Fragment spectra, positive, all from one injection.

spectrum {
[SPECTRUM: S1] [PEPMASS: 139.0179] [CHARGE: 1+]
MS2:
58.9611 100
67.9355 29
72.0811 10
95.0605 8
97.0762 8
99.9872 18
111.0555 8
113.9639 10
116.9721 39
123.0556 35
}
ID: Reads as calcium adduct ion (CaC4H7N2O+). This scan alone may not settle the call. It comes off at 71.8 min.

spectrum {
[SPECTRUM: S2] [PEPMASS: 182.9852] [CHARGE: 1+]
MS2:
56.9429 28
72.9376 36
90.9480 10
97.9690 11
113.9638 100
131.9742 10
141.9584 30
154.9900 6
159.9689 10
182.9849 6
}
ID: Reads as inorganic or metal-containing ion. It comes off at 71.8 min.

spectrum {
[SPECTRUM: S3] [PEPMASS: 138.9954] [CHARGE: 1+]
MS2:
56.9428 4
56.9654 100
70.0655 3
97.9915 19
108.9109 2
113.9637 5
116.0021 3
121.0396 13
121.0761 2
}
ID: Reads as inorganic or metal-containing ion. It comes off at 71.8 min.

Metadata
Instrument: Q Exactive Plus
Method: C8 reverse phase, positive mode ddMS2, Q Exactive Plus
Run type: blank
Data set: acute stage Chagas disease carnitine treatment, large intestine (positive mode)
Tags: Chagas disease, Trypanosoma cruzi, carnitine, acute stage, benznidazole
